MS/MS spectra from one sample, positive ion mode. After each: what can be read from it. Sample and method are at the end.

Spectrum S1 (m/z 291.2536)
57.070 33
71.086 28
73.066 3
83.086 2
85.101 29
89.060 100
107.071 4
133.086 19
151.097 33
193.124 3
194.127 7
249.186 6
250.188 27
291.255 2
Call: Likely 2-[2-(2-decoxyethoxy)ethoxy]ethanol, CCCCCCCCCCOCCOCCOCCO or a close isomer (C16H34O4, [M+H]+). Likely class: Organooxygen compounds. tR 11.9 min.
Possible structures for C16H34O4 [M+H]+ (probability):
  2-[2-(2-decoxyethoxy)ethoxy]ethanol, CCCCCCCCCCOCCOCCOCCO 0.71
  2-[2-[2-(8-methylnonoxy)ethoxy]ethoxy]ethanol, CC(C)CCCCCCCOCCOCCOCCO 0.03
  other 0.26
Peak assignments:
  57.070 = C4H9+
  71.086 = C5H11+
  85.101 = C6H13+
  151.097 = C6H15O4+
  291.255 = precursor

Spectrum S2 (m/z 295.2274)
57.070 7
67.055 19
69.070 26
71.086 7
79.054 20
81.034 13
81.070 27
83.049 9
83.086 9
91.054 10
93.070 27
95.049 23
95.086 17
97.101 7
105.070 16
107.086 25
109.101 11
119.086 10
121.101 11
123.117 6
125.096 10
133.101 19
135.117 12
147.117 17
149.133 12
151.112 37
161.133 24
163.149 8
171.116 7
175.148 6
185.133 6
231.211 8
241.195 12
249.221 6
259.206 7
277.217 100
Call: C18H31O3+; most likely C18H30O3 as [M+H]+. No structure assigned. Likely class: Fatty Acyls. tR 12.0 min.
Peak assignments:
  57.070 = C4H9+
  67.055 = C5H7+
  69.070 = C5H9+
  71.086 = C5H11+
  79.054 = C6H7+
  81.034 = C5H5O+
  81.070 = C6H9+
  83.049 = C5H7O+
  83.086 = C6H11+
  91.054 = C7H7+
  93.070 = C7H9+
  95.049 = C6H7O+
  95.086 = C7H11+
  97.101 = C7H13+
  105.070 = C8H9+
  107.086 = C8H11+
  109.101 = C8H13+
  119.086 = C9H11+
  121.101 = C9H13+
  123.117 = C9H15+
  125.096 = C8H13O+
  133.101 = C10H13+
  135.117 = C10H15+
  147.117 = C11H15+
  149.133 = C11H17+
  151.112 = C10H15O+
  161.133 = C12H17+
  163.149 = C12H19+
  175.148 = C13H19+
  231.211 = C17H27+
  241.195 = C18H25+
  249.221 = C17H29O+
  259.206 = C18H27O+
  277.217 = C18H29O2+

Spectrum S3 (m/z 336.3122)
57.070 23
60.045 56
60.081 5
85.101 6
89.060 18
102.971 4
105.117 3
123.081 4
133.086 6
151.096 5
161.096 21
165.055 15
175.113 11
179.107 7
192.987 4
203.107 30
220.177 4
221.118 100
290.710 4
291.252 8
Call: Tentative composition C18H42NO4+. A better scan would help confirm this. tR 11.9 min.

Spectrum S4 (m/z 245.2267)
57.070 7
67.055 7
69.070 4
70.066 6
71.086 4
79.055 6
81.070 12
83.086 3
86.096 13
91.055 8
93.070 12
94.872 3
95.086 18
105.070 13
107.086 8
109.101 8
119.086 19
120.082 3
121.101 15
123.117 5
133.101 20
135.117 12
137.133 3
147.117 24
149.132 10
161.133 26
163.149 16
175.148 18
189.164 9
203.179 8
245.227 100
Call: Neutral losses: C3H6 to 203.179, C4H8 to 189.164. Low-mass fragments fit 163.149 C12H19+, 161.133 C12H17+, 149.132 C11H17+, 147.117 C11H15+, 135.117 C10H15+, 133.101 C10H13+, 123.117 C9H15+, 121.101 C9H13+, 119.086 C9H11+, 109.101 C8H13+, 107.086 C8H11+, 105.070 C8H9+, 95.086 C7H11+, 93.070 C7H9+, 91.055 C7H7+, 83.086 C6H11+, 81.070 C6H9+, 79.055 C6H7+, 71.086 C5H11+, 69.070 C5H9+, 67.055 C5H7+, 57.070 C4H9+. tR 11.9 min.

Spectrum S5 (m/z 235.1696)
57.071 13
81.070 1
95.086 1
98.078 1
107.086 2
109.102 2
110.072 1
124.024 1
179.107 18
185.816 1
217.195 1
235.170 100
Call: [M+H]+ of C15H22O2; a weak lead is 3,5-Ditert-butyl-4-hydroxybenzaldehyde, CC(C)(C)c1cc(C=O)cc(C(C)(C)C)c1O or something close to it. tR 11.9 min.
Possible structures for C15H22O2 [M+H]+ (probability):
  3,5-Ditert-butyl-4-hydroxybenzaldehyde, CC(C)(C)c1cc(C=O)cc(C(C)(C)C)c1O 0.43
  3,5-Di-tert-butylsalicylaldehyde, CC(C)(C)c1cc(C=O)c(O)c(C(C)(C)C)c1 0.06
  other 0.51
Peak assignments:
  57.071 = C4H9+
  81.070 = C6H9+
  95.086 = C7H11+
  107.086 = C8H11+
  109.102 = C8H13+
  179.107 = C11H15O2+
  235.170 = precursor

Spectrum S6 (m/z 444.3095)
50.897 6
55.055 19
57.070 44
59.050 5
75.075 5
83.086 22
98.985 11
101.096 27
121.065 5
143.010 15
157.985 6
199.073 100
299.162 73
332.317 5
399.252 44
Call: C20H47NO7P+; most likely C20H43O7P as [M+NH4]+. No structure assigned. Likely class: Organic phosphoric acids and derivatives. tR 12.0 min.
Peak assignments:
  55.055 = C4H7+
  57.070 = C4H9+
  59.050 = C3H7O+
  83.086 = C6H11+
  98.985 = H4O4P+
  101.096 = C6H13O+
  121.065 = C8H9O+
  143.010 = C2H8O5P+
  157.985 = CH5NO6P+
  199.073 = C6H16O5P+
  299.162 = C12H28O6P+
  332.317 = C19H42NO3+
  399.252 = C18H40O7P+

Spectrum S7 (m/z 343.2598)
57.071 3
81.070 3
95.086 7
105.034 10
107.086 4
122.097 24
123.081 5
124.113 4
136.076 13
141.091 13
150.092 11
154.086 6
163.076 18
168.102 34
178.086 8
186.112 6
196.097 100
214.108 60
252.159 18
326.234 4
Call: C18H35N2O4+; most likely C18H31NO4 as [M+NH4]+. No structure assigned. tR 12.0 min.
Peak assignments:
  95.086 = C7H11+
  105.034 = C7H5O+
  122.097 = C8H12N+
  123.081 = C8H11O+
  136.076 = C8H10NO+
  141.091 = C8H13O2+
  150.092 = C9H12NO+
  154.086 = C8H12NO2+
  163.076 = C10H11O2+
  168.102 = C9H14NO2+
  178.086 = C10H12NO2+
  186.112 = C9H16NO3+
  214.108 = C10H16NO4+
  326.234 = C18H32NO4+

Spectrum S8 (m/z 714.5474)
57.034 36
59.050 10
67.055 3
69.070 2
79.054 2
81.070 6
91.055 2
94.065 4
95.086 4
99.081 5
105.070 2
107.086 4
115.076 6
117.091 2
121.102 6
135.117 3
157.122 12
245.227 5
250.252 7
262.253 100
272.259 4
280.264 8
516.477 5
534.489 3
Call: Formula candidates: C47H72NO4+ (score 0.50, explains 95%). Low-mass fragments fit 157.122 C9H17O2+, 121.102 C9H13+, 115.076 C6H11O2+, 81.070 C6H9+, 59.050 C3H7O+, 57.034 C3H5O+. tR 12.1 min.

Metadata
Sample origin: Bacteroides thetaiotaomicron
Acquired on: Q Exactive
Medium: PSB
Strain: VPI-5482
Time: 0 h
Extract: C18 SPE, methanol-water (1:1)
Treatment: Burger extract
Method: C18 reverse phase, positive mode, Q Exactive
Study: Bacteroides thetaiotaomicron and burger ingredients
Keywords: anaerobic bacteria, human gut microbiome, food ingredients, burger
Accession: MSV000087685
